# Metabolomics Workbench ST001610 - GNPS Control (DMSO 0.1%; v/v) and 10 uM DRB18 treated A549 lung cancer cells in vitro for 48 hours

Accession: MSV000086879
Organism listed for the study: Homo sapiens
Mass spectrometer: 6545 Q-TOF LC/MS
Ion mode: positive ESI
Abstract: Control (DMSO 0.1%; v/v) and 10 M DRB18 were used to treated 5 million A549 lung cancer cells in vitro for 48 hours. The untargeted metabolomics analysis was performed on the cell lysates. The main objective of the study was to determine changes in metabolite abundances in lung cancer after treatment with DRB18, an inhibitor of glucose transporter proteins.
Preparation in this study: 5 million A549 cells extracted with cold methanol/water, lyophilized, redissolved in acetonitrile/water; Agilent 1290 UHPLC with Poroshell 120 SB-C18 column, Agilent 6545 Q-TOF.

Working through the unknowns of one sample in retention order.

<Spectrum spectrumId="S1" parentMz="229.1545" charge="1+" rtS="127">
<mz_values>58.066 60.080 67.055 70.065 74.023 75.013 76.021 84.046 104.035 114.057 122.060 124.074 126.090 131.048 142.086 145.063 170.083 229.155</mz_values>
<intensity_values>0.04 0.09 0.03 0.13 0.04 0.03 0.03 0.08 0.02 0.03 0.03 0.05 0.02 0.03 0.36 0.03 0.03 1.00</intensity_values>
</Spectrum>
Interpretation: Likely formula C11H20N2O3 ([M+H]+, ion C11H21N2O3+). This scan alone may not settle the call.
Peak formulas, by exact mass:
  58.066 C3H8N+
  60.080 C3H10N+
  67.055 C5H7+
  70.065 C4H8N+
  74.023 C2H4NO2+
  104.035 C3H6NO3+
  122.060 C7H8NO+
  126.090 C7H12NO+
  142.086 C7H12NO2+
  229.155 C11H21N2O3+ precursor

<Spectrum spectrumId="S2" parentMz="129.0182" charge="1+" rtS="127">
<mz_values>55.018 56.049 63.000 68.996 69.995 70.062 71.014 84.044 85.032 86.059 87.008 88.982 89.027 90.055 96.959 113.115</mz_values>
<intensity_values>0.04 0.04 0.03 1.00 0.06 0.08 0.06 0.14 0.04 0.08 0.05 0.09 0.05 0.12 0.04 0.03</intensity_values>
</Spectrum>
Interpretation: Ion formula probably C5H5O4+.
Peak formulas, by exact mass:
  55.018 C3H3O+
  68.996 C3HO2+
  71.014 C3H3O2+
  87.008 C3H3O3+

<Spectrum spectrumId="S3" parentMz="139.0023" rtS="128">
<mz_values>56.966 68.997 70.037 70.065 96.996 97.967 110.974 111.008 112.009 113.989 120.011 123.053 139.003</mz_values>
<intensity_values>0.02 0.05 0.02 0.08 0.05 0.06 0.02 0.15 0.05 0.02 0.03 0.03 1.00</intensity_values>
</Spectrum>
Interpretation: Low-mass fragments fit 111.008 C5H3O3+. No formula scored well. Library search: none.
